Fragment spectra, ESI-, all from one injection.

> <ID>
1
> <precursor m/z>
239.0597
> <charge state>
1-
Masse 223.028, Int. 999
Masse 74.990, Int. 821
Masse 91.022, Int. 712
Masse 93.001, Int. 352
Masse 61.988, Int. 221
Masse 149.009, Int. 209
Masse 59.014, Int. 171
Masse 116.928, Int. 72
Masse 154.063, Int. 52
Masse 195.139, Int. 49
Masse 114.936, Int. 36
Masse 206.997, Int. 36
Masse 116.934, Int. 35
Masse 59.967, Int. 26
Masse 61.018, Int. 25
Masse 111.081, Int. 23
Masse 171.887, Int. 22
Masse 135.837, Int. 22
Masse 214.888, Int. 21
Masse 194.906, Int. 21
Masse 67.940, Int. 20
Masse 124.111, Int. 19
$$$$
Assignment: Precursor loses C6H10O4 to 93.001. Formula candidates: C8H15O6S-, score 0.86. Under C8H15O6S-: fragments: 223.028 C7H11O6S-, 74.990 C2H3OS-. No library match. Retention time: 3.5 min. CE 35.

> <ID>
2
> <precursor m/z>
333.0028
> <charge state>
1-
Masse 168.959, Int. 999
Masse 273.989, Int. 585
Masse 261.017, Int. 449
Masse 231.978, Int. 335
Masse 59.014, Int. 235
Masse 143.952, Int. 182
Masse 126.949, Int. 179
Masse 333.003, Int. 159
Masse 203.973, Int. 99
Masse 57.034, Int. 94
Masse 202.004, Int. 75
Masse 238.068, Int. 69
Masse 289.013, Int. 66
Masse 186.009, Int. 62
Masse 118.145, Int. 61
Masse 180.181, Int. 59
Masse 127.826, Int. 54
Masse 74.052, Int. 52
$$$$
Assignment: Reads as metal adduct ion. Estimated probability 0.56. Retention time: 3.5 min. CE 35.

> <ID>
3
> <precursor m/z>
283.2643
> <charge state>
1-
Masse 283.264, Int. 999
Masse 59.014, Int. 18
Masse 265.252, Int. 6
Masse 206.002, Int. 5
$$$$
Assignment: Precursor loses H2O to 265.252. Assigned ions: 265.252 C18H33O-, 59.014 C2H3O2-. Ion C18H35O2-, likely [M-H]- of C18H36O2; structure open. Estimated probability 0.78. Retention time: 3.5 min. CE 35.
Chance of each structure for C18H36O2 [M-H]-: Palmityl acetate, CCCCCCCCCCCCCCCCOC(C)=O: 0.28; something else: 0.72

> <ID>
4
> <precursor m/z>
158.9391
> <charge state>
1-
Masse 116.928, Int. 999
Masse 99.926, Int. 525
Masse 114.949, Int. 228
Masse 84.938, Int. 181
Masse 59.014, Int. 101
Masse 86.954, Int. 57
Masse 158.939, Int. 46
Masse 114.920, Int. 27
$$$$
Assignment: Reads as inorganic or metal-containing ion. Estimated probability 0.80. Retention time: 3.5 min. CE 35.

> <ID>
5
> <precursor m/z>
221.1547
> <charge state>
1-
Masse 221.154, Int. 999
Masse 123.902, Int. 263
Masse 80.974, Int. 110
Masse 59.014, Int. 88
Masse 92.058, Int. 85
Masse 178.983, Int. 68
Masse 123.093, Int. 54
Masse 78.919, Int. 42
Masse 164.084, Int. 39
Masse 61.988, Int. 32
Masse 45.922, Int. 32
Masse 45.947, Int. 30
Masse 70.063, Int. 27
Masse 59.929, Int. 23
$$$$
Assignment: The ion is C14H21O2-. Retention time: 3.4 min. CE 35.

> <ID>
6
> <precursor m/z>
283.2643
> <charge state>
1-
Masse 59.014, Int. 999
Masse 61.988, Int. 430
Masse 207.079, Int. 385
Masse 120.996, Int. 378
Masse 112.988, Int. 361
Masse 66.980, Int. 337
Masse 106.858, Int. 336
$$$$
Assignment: The ion is C18H35O2-. Some main peaks are unassigned, so the spectrum may be mixed. Retention time: 3.5 min. CE 35.

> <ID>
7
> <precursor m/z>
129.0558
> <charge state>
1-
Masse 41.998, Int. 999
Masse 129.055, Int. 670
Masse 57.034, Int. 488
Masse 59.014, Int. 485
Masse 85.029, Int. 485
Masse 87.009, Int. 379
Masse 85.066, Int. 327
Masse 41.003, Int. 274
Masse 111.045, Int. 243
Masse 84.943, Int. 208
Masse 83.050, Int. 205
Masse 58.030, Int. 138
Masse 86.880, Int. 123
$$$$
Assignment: Precursor loses H2O to 111.045, C3H6 to 87.009, CO2 to 85.066, CH2O2 to 83.050. Main product ions: 85.029 C4H5O2-, 59.014 C2H3O2-, 57.034 C3H5O-. The ion is C6H9O3-. Estimated probability 1.00. Retention time: 3.5 min. CE 35.

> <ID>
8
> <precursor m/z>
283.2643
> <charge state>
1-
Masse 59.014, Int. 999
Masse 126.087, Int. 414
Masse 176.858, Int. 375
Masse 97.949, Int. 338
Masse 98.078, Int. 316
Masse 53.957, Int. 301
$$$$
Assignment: Ion C18H35O2-, likely [M-H]- of C18H36O2; structure open. Some main peaks are unassigned, so the spectrum may be mixed. Retention time: 3.4 min. CE 35.

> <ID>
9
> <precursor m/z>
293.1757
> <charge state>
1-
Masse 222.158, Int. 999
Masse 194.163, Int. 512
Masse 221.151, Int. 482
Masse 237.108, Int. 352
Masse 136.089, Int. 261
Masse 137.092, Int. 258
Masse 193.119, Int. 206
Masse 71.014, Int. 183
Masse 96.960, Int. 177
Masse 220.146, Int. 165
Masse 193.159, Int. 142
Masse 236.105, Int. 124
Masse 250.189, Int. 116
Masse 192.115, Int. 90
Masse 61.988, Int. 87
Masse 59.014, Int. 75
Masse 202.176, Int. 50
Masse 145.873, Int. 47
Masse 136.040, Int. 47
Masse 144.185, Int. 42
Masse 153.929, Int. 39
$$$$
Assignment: Fragment formulas: 193.159 C13H21O-, 71.014 C3H3O2-. Ion formula probably C17H25O4-. Some main peaks are unassigned, so the spectrum may be mixed. Retention time: 3.5 min. CE 35.

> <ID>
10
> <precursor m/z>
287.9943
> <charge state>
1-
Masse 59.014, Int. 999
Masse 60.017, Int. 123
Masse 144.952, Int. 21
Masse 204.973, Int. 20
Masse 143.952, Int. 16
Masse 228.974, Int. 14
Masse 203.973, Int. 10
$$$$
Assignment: Fragments with one fitting formula: 59.014 C2H3O2-. Formula candidates: C8H8N3O5P2-, score 0.36. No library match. Retention time: 3.4 min. CE 35.

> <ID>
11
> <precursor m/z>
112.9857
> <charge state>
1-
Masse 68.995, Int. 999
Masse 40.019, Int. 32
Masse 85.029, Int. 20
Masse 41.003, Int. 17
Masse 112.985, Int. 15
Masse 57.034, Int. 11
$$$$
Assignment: Precursor loses CO2 to 68.995. Tentatively Trifluoroacetic acid, O=C(O)C(F)(F)F (C2HF3O2, [M-H]-). Estimated probability 0.65. Retention time: 3.5 min. CE 35.
Chance of each structure for C2HF3O2 [M-H]-: Trifluoroacetic acid, O=C(O)C(F)(F)F: 0.65; something else: 0.35

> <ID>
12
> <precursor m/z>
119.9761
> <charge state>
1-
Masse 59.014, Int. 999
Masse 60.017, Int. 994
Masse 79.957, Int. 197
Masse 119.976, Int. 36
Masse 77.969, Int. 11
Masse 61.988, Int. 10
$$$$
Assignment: Ion formula probably C2H2NO3S-. Some main peaks are unassigned, so the spectrum may be mixed. Retention time: 3.5 min. CE 35.

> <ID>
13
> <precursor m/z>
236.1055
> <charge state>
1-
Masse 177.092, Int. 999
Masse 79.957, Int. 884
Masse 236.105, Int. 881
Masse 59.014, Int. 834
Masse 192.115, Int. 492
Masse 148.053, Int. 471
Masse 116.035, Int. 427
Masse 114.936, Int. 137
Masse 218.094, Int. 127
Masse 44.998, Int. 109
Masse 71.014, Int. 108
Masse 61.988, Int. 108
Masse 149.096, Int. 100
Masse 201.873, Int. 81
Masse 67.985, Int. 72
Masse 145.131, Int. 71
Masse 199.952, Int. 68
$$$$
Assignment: Precursor loses H2O to 218.094, CO2 to 192.115. Fragments with one fitting formula: 116.035 C4H6NO3-, 71.014 C3H3O2-, 59.014 C2H3O2-. No confident formula. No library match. Retention time: 3.4 min. CE 35.

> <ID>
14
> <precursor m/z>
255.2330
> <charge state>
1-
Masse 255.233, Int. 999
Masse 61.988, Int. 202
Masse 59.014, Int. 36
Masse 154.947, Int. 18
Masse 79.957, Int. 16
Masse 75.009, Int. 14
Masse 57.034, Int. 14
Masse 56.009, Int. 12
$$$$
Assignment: Main product ions: 59.014 C2H3O2-, 57.034 C3H5O-. The ion is C16H31O2-. Retention time: 3.5 min. CE 35.

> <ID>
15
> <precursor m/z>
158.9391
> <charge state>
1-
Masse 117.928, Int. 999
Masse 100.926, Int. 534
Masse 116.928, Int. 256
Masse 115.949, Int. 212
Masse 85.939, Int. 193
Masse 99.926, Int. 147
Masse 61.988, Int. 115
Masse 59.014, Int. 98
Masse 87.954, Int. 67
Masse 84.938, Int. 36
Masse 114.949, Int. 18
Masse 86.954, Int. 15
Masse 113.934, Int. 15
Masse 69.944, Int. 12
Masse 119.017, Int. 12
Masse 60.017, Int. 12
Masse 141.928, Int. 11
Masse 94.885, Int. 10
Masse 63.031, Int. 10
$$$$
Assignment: Reads as inorganic or metal-containing ion. Estimated probability 0.80. Retention time: 3.5 min. CE 35.

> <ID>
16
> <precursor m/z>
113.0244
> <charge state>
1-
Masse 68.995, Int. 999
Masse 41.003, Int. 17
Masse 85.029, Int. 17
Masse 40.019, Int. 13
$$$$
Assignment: Ion C5H5O3-, likely [M-H]- of C5H6O3; structure open. Some main peaks are unassigned, so the spectrum may be mixed. The spectrum may be mixed. Retention time: 3.5 min. CE 35.

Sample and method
Organism or sample type: Homo sapiens
MS platform: Thermo Orbitrap Fusion Lumos Tribrid
Preparation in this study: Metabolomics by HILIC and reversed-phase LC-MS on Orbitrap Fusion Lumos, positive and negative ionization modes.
Material: CAR-T cells
Method: HILIC negative mode
Treatment: untreated control
Health: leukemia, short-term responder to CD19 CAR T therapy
Sample: outcome: Short term responders
Project: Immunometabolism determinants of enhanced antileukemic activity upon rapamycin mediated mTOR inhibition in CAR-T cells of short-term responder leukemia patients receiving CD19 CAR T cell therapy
